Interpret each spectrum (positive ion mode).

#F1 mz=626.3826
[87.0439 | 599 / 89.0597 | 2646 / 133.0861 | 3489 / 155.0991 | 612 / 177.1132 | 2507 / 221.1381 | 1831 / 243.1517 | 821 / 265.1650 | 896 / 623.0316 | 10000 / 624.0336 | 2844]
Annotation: Low-mass fragments fit 89.0597 C4H9O2+, 87.0439 C4H7O2+. No formula scored well. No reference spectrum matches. Retention time: 219 s.

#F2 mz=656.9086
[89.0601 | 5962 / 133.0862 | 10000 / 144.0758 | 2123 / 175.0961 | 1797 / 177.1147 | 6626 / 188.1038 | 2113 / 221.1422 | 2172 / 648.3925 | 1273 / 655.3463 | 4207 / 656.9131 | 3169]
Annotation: Low-mass fragments fit 144.0758 C5H10N3O2+, 89.0601 C4H9O2+. No formula scored well. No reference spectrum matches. Retention time: 220 s.

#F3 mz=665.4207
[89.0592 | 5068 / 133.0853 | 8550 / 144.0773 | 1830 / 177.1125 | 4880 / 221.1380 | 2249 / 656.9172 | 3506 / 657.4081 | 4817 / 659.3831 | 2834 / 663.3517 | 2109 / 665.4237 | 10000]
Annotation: Best ion formula, uncertain: C32H66KO11+. This scan alone may not settle the call. (p = 0.71). Retention time: 220 s.
Assigned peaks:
- 665.4237 C32H66KO11+ precursor
- 221.1380 C10H21O5+
- 177.1125 C8H17O4+
- 89.0592 C4H9O2+
Possible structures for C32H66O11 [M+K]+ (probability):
- CCCCCCCCCCCCOCCOCCOCCOCCOCCOCCOCCOCCOCCOCCO 0.24
- not listed 0.76

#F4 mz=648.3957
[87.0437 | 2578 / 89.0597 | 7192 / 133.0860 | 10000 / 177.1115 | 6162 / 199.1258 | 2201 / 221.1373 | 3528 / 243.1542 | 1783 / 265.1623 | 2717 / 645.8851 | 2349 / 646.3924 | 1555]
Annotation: Best ion formula, uncertain: C32H58NO12+. This scan alone may not settle the call. (p = 0.80). Retention time: 221 s.
Assigned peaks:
- 221.1373 C10H21O5+
- 177.1115 C8H17O4+
- 89.0597 C4H9O2+
- 87.0437 C4H7O2+

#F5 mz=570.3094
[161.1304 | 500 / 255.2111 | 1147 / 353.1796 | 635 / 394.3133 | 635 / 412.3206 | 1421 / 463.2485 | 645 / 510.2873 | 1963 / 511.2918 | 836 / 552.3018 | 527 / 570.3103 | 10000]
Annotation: Ion C29H48NO8S+, likely [M+H]+ of C29H47NO8S; structure open. (p = 0.86). Retention time: 224 s.
Assigned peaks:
- 570.3103 C29H48NO8S+ precursor
- 552.3018 C29H46NO7S+ (H2O lost)
- 510.2873 C27H44NO6S+ (C2H4O2 lost)
- 463.2485 C26H39O5S+ (C3H9NO3 lost)
- 412.3206 C27H42NO2+ (C2H6O6S lost)
- 394.3133 C24H44NOS+ (C5H4O7 lost)
- 353.1796 C19H29O4S+
- 255.2111 C19H27+

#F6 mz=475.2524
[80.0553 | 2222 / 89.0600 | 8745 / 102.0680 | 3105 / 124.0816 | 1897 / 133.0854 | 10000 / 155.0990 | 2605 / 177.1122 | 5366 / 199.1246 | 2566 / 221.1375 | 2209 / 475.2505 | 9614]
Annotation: Best ion formula, uncertain: C21H40NaO10+. Another ion of the same compound would help confirm this. (p = 0.69). Retention time: 224 s.
Assigned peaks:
- 475.2505 C21H40NaO10+ precursor
- 221.1375 C10H21O5+
- 177.1122 C8H17O4+
- 89.0600 C4H9O2+

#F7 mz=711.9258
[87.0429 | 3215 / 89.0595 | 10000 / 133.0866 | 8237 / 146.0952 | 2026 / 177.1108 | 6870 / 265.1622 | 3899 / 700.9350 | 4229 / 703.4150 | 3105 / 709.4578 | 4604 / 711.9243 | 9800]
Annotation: Low-mass fragments fit 89.0595 C4H9O2+. No formula scored well. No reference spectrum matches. Retention time: 225 s.

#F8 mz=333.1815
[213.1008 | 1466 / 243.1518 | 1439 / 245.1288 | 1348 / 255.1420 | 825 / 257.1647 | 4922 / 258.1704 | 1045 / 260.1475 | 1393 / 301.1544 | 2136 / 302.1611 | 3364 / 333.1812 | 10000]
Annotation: Ion C18H25N2O4+, likely [M+H]+ of C18H24N2O4; structure open. (p = 0.76). Retention time: 226 s.
Assigned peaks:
- 333.1812 C18H25N2O4+ precursor
- 302.1611 C17H22N2O3+•
- 301.1544 C17H21N2O3+ (CH4O lost)
- 257.1647 C16H21N2O+ (C2H4O3 lost)
- 245.1288 C14H17N2O2+ (C4H8O2 lost)
- 213.1008 C10H15NO4+•
Possible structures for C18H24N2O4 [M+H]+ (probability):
- COC1=C(Nc2ccc(OC)cc2)CC(C)(C)CC1=NCC(=O)O 0.14
- CCCc1cc2c(O)c(C(=O)OC)cnc2cc1N(CC)CCO (in silico) 0.03
- not listed 0.83

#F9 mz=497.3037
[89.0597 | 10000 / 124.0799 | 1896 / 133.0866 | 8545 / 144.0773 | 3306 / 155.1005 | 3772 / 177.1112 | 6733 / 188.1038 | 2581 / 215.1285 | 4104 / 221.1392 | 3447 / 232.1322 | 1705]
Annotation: Low-mass fragments fit 89.0597 C4H9O2+. No formula scored well. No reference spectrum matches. Retention time: 226 s.

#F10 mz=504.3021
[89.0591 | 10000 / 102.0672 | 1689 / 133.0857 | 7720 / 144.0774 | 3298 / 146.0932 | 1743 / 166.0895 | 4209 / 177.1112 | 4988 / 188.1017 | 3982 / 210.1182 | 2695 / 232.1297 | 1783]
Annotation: Best ion formula, uncertain: C21H46NO12+. This scan alone may not settle the call. (p = 0.79). Retention time: 226 s.
Assigned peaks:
- 177.1112 C8H17O4+
- 89.0591 C4H9O2+

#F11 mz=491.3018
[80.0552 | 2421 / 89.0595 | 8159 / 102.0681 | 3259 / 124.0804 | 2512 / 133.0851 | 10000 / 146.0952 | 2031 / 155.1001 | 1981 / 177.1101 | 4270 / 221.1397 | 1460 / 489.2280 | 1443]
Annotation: Best ion formula, uncertain: C28H43O7+. Another ion of the same compound would help confirm this. (p = 0.59). Retention time: 227 s.

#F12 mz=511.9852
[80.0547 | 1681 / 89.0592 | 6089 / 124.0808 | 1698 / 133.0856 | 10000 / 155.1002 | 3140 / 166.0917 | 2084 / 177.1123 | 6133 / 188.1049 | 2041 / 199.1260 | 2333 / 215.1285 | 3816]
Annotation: Low-mass fragments fit 89.0592 C4H9O2+. No formula scored well. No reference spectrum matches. Retention time: 228 s.

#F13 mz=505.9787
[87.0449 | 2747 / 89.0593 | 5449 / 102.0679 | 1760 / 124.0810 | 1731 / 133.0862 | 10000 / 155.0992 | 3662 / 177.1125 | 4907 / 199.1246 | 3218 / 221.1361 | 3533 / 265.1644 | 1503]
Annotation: Low-mass fragments fit 89.0593 C4H9O2+, 87.0449 C4H7O2+. No formula scored well. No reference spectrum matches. Retention time: 229 s.

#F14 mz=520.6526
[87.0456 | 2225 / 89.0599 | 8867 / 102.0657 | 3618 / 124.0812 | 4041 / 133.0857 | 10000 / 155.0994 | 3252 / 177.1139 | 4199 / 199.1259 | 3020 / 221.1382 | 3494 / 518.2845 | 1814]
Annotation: Low-mass fragments fit 102.0657 C3H8N3O+, 89.0599 C4H9O2+. No formula scored well. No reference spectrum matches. Retention time: 230 s.

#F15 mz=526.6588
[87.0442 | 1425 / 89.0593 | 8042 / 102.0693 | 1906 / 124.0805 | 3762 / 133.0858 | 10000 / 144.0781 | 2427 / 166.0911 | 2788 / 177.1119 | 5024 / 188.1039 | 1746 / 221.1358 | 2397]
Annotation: Low-mass fragments fit 89.0593 C4H9O2+, 87.0442 C4H7O2+. No formula scored well. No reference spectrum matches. Retention time: 230 s.

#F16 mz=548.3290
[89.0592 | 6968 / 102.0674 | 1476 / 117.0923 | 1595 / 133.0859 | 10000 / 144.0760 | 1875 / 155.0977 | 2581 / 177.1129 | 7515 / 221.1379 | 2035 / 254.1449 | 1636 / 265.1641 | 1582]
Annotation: Low-mass fragments fit 144.0760 C5H10N3O2+, 89.0592 C4H9O2+. No formula scored well. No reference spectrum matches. Retention time: 231 s.

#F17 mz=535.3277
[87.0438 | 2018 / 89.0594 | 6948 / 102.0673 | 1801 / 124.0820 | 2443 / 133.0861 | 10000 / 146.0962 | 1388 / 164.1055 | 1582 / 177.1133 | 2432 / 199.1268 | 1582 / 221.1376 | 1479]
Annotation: Best ion formula, uncertain: C30H47O8+. This scan alone may not settle the call. (p = 0.76). Retention time: 232 s.
Assigned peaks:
- 87.0438 C4H7O2+

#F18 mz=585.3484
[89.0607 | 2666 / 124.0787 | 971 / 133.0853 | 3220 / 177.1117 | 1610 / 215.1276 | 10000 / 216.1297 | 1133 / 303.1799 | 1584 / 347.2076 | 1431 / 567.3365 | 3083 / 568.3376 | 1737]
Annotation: Ion C27H53O13+, likely [M+H]+ of C27H52O13; structure open. (p = 0.75). Retention time: 232 s.
Assigned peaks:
- 567.3365 C27H51O12+ (H2O lost)
- 347.2076 C17H31O7+
- 303.1799 C15H27O6+
- 215.1276 C11H19O4+
- 177.1117 C8H17O4+
- 89.0607 C4H9O2+
Possible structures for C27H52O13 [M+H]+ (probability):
- O=C(O)CCCCCCCC(=O)OCCOCCOCCOCCOCCOCCOCCOCCOCCO (in silico) 0.10
- C#CCOCCOCCOCCOCCOCCOCCOCCOCCOCCOCCOCCOCCO 0.06
- not listed 0.84

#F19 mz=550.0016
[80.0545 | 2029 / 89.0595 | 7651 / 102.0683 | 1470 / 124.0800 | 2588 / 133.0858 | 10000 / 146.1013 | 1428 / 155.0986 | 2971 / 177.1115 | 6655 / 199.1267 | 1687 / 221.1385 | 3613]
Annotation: Low-mass fragments fit 89.0595 C4H9O2+. No formula scored well. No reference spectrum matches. Retention time: 232 s.

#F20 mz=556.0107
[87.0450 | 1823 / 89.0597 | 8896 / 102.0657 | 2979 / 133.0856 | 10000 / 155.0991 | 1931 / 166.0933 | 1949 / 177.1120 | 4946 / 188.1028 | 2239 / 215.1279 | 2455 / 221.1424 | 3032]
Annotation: Low-mass fragments fit 102.0657 C3H8N3O+, 89.0597 C4H9O2+, 87.0450 C4H7O2+. No formula scored well. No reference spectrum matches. Retention time: 233 s.

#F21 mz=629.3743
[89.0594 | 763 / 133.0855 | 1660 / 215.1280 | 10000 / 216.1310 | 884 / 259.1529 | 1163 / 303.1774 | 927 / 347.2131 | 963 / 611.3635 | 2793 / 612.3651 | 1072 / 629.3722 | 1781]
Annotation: Ion C29H57O14+, likely [M+H]+ of C29H56O14; structure open. This scan alone may not settle the call. (p = 0.75). Retention time: 235 s.
Assigned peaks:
- 629.3722 C29H57O14+ precursor
- 611.3635 C29H55O13+ (H2O lost)
- 259.1529 C13H23O5+
- 215.1280 C11H19O4+
- 89.0594 C4H9O2+
Possible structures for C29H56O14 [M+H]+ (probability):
- C#CCOCCOCCOCCOCCOCCOCCOCCOCCOCCOCCOCCOCCOCCO 0.35
- not listed 0.65

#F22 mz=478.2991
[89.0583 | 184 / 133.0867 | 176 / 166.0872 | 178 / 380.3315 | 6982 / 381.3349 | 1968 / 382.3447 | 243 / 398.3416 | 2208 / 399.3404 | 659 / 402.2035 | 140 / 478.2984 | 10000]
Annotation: Best ion formula, uncertain: C27H44NO4S+. (p = 0.63). Retention time: 236 s.
Assigned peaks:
- 478.2984 C27H44NO4S+ precursor
- 398.3416 C27H44NO+ (SO3 lost)
- 380.3315 C27H42N+ (H2O4S lost)

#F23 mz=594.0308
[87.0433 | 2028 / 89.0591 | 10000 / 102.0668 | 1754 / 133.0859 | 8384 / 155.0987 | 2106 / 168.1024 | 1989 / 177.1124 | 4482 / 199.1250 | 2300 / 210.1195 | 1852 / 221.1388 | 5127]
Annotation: Low-mass fragments fit 89.0591 C4H9O2+, 87.0433 C4H7O2+. No formula scored well. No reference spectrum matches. Retention time: 236 s.

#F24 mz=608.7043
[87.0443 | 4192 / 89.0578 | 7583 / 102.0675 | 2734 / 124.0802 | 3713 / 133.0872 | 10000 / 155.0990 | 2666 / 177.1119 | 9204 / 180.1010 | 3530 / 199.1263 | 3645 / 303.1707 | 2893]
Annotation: Low-mass fragments fit 87.0443 C4H7O2+. No formula scored well. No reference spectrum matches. Retention time: 237 s.

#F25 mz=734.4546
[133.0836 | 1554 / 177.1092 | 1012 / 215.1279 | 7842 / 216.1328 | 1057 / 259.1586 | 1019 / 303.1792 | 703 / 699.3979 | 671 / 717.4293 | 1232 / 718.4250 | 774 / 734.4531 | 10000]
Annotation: Ion C33H68NO16+, likely [M+NH4]+ of C33H64O16; structure open. This scan alone may not settle the call. (p = 0.81). Retention time: 238 s.
Assigned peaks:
- 734.4531 C33H68NO16+ precursor
- 718.4250 C32H64NO16+ (CH4 lost)
- 717.4293 C33H65O16+ (NH3 lost)
- 303.1792 C15H27O6+
- 215.1279 C11H19O4+

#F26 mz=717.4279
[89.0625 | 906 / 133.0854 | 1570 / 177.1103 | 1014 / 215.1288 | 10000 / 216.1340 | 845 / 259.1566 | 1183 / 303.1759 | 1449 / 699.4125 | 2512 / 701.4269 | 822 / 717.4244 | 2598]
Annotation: Ion C33H65O16+, likely [M+H]+ of C33H64O16; structure open. This scan alone may not settle the call. (p = 0.92). Retention time: 239 s.
Assigned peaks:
- 717.4244 C33H65O16+ precursor
- 699.4125 C33H63O15+ (H2O lost)
- 303.1759 C22H23O+
- 215.1288 C11H19O4+
Possible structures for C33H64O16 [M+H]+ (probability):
- O=C(O)CCCCCCCC(=O)OCCOCCOCCOCCOCCOCCOCCOCCOCCOCCOCCOCCO (in silico) 0.19
- not listed 0.81

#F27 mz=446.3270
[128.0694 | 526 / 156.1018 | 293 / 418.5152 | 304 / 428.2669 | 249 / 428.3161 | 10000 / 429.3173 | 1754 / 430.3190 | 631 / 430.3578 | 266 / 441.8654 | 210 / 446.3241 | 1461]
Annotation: The ion is C27H44NO4+. This scan alone may not settle the call. (p = 0.96). Retention time: 239 s.
Assigned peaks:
- 446.3241 C27H44NO4+ precursor
- 428.3161 C27H42NO3+ (H2O lost)

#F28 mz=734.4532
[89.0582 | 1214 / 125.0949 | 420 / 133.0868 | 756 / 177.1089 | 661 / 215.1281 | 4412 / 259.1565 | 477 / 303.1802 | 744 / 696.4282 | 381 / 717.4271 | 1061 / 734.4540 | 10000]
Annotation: Ion C33H68NO16+, likely [M+NH4]+ of C33H64O16; structure open. This scan alone may not settle the call. (p = 0.88). Retention time: 240 s.
Assigned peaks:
- 734.4540 C33H68NO16+ precursor
- 717.4271 C33H65O16+ (NH3 lost)
- 303.1802 C15H27O6+
- 259.1565 C16H21NO2+•
- 215.1281 C11H19O4+
Possible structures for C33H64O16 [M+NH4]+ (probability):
- O=C(O)CCCCCCCC(=O)OCCOCCOCCOCCOCCOCCOCCOCCOCCOCCOCCOCCO (in silico) 0.16
- not listed 0.84

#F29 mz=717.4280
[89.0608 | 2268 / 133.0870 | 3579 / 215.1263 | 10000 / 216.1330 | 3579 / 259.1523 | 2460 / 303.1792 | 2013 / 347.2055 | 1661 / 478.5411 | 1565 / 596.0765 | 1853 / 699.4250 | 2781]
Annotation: The ion is C33H65O16+. This scan alone may not settle the call. Retention time: 240 s.

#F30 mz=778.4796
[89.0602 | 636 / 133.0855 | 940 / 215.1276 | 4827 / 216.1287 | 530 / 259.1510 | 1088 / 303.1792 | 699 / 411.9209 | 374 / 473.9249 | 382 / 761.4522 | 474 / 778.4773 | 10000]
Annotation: Ion C35H72NO17+, likely [M+NH4]+ of C35H68O17; structure open. This scan alone may not settle the call. (p = 0.91). Retention time: 242 s.
Assigned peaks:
- 778.4773 C35H72NO17+ precursor
- 761.4522 C35H69O17+ (NH3 lost)
- 303.1792 C15H27O6+
- 215.1276 C11H19O4+
- 89.0602 C4H9O2+
Possible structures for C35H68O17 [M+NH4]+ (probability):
- O=C(O)CCCCCCCC(=O)OCCOCCOCCOCCOCCOCCOCCOCCOCCOCCOCCOCCOCCO (in silico) 0.18
- not listed 0.82

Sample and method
Species: Homo sapiens
MS platform: maXis impact HD
Run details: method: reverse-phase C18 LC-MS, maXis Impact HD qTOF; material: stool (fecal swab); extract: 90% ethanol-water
Data set: American Gut Phase 1 - Metabolomics
